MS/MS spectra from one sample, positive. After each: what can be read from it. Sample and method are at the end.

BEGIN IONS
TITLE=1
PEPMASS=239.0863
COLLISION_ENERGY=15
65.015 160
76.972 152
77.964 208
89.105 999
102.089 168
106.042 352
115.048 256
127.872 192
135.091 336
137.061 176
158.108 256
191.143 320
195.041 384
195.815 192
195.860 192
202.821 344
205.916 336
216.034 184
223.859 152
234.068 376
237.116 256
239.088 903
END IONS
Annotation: No annotation. Observed at 7.7 min.

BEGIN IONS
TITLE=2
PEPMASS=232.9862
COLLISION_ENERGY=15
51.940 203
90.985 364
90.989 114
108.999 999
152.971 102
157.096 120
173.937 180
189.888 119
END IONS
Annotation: Formula candidates: C6H5N2O6S+ (59% of fragment height). Observed at 8.6 min.

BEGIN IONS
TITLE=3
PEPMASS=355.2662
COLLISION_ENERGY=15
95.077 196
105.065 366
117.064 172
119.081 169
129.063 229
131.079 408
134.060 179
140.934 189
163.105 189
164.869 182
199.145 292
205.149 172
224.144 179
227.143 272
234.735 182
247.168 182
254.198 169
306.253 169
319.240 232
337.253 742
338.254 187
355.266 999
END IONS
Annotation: Precursor loses H2O to 337.253. Observed at 10.3 min.

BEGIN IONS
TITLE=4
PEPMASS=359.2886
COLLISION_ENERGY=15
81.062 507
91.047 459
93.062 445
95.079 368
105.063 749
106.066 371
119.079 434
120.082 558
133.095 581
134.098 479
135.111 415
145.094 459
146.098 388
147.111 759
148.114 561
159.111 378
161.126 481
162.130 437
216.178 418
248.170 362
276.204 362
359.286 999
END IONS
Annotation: No annotation. Observed at 10.9 min.

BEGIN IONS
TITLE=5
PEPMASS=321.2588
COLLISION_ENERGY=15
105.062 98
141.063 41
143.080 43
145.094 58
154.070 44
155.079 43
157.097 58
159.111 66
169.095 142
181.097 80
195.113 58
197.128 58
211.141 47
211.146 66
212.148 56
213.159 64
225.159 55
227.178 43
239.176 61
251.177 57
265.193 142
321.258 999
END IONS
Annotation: No annotation. Observed at 10.9 min.

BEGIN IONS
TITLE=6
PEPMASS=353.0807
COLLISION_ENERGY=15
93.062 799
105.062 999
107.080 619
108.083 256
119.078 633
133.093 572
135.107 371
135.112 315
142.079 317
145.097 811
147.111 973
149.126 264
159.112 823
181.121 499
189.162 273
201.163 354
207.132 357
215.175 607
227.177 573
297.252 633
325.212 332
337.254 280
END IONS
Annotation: Formula candidates: C15H17N2O6S+ (49% of fragment height). Observed at 11.0 min.

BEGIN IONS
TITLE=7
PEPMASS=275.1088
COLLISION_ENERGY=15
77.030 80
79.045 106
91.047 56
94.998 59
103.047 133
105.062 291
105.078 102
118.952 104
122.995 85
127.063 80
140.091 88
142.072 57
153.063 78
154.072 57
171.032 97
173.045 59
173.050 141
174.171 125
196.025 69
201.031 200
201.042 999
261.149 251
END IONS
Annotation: No annotation. Observed at 11.7 min.

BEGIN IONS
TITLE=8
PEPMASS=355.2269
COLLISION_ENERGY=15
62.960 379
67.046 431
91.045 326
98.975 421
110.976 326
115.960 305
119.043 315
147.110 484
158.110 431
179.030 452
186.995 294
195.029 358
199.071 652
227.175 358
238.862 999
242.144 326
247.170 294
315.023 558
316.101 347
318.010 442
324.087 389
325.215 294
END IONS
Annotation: Precursor loses CH2O to 325.215. Observed at 11.9 min.

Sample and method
Instrument: Waters SYNAPT G2-S
